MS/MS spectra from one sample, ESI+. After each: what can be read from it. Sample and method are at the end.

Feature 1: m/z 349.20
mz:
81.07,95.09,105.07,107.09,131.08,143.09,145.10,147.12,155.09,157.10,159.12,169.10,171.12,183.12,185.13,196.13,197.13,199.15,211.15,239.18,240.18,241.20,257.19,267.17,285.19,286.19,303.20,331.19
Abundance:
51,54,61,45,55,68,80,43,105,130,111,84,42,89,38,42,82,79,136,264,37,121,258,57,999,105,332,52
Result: Assigned ions: 303.20 C19H27O3+, 285.19 C19H25O2+, 257.19 C18H25O+, 239.18 C18H23+. Likely formula C20H28O5 ([M+H]+, ion C20H29O5+). Estimated probability 0.89. Elutes at 2.5 min.
Structure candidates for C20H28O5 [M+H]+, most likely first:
Gibberellin A53, C=C1CC23CC1(O)CCC2C1(C)CCCC(C)(C(=O)O)C1C3C(=O)O: 0.07
C=C1CC23CC1CCC2C1(CO)CCCC(C)(C(=O)O)C1C3C(=O)O: 0.07
Gibberellin A14, C=C1CC23CC1CCC2C1(C)CCC(O)C(C)(C(=O)O)C1C3C(=O)O: 0.07
C=C1CC23CC1CCC2C1(C)CCCC(C)(C(=O)O)C1(O)C3C(=O)O: 0.04
other: 0.75

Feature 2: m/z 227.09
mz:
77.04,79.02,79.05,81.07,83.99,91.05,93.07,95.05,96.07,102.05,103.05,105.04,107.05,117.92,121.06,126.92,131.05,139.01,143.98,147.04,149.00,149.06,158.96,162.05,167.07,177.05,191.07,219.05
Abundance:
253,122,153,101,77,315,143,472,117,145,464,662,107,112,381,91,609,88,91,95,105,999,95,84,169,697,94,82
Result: Assigned ions: 177.05 C10H9O3+, 149.06 C9H9O2+, 131.05 C9H7O+. Ion formula probably C11H15O5+. Estimated probability 0.84. Elutes at 1.9 min.
Structure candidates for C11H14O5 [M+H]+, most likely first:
Genipin, COC(=O)C1=COC(O)C2C(CO)=CCC12: 0.30
COC1OC=C(C(=O)O)C2CC=C(CO)C12: 0.07
other: 0.63

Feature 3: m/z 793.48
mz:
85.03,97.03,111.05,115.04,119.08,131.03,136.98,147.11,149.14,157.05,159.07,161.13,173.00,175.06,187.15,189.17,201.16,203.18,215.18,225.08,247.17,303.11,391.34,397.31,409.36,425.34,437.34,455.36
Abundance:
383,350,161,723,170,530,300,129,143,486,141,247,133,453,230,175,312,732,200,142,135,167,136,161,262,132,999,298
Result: Main product ions: 203.18 C15H23+, 157.05 C7H9O4+, 131.03 C5H7O4+, 115.04 C5H7O3+. Likely formula C43H68O13 ([M+H]+, ion C43H69O13+). Class: Prenol lipids. Estimated probability 0.88. Elutes at 3.4 min.
Structure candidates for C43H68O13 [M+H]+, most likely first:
CC(=O)OC1C(O)COC(OC2CCC3(C)C(CCC4(C)C3CC=C3C5CC(C)(C)CCC5(C(=O)O)CCC34C)C2(C)CO)C1OC1OC(C)C(O)C(O)C1O (in silico): 0.19
other: 0.81

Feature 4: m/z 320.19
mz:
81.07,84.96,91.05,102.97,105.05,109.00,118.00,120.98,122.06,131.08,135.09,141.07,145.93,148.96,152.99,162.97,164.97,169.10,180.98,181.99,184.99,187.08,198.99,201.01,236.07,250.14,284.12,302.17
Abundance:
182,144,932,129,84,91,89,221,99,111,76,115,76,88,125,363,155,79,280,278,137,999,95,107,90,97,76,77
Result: Assigned ions: 302.17 C18H24NO3+, 187.08 C12H11O2+, 169.10 C13H13+, 141.07 C11H9+, 91.05 C7H7+, 81.07 C6H9+. Ion formula probably C18H26NO4+. Estimated probability 0.65. Elutes at 2.4 min.

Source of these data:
Acquired on: Maxis II HD Bruker q-TOF
Run type: standard
Data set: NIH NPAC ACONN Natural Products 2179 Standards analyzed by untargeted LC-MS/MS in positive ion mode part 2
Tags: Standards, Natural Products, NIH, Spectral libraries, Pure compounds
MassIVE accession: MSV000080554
